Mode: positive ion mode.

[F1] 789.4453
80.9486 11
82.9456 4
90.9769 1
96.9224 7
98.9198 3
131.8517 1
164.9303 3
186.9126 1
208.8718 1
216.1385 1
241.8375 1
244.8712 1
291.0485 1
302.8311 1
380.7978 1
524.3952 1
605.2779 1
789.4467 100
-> Tentative composition C34H70NaO18+. This ion alone may not settle the call. Retention time: 44 s.

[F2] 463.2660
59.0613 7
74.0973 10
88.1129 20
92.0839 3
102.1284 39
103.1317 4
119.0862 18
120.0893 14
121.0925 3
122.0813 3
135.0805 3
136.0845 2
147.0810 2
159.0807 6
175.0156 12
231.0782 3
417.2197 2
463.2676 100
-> Low-mass fragments fit 122.0813 C4H12NO3+, 119.0862 C9H11+, 102.1284 C6H16N+, 88.1129 C5H14N+, 74.0973 C4H12N+. Candidate ion formulas, none certain: C21H39N2O9+ (score 0.21, explains 71%). Retention time: 73 s.

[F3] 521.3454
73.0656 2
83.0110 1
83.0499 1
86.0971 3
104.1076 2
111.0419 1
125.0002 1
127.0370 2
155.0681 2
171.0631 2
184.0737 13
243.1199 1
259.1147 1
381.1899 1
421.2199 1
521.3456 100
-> Low-mass fragments fit 104.1076 C5H14NO+, 86.0971 C5H12N+, 83.0499 C5H7O+, 73.0656 C4H9O+. Retention time: 97 s.

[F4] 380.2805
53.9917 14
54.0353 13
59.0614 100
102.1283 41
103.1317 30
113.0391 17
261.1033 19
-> Tentative composition C22H38NO4+. A better scan would help confirm this. Much of the strong signal is not assigned to this ion. Retention time: 322 s.

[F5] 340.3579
54.9427 3
57.0679 3
57.0709 4 C4H9+
59.0612 4
60.0453 17 C2H6NO+
104.0437 3
116.9967 3
129.9314 3
340.3581 100 precursor
-> Tentative composition C22H46NO+. Retention time: 372 s.
Chance of each structure for C22H45NO [M+H]+: N-icosan-2-ylacetamide, CCCCCCCCCCCCCCCCCCC(C)NC(C)=O (11%); N-icosylacetamide, CCCCCCCCCCCCCCCCCCCCNC(C)=O (6%); Docosanamide, CCCCCCCCCCCCCCCCCCCCCC(N)=O (3%); other (80%)

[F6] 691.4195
92.0844 19
154.9625 8
220.2378 8
298.3135 7
301.1414 53 C16H22NaO4+
309.0728 7
395.7903 7
413.2672 100 C24H38NaO4+
427.0205 7
444.3511 8
-> C40H60NaO8+; most likely C40H60O8 as [M+Na]+. No structure assigned. A better scan would help confirm this. Retention time: 622 s.

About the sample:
Organism or sample type: Homo sapiens
Preparation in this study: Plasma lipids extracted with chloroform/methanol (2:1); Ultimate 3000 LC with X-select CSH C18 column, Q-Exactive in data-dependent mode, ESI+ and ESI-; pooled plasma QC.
Run details: extract: chloroform/methanol (2:1); method: positive mode (ESI+); material: plasma
Project: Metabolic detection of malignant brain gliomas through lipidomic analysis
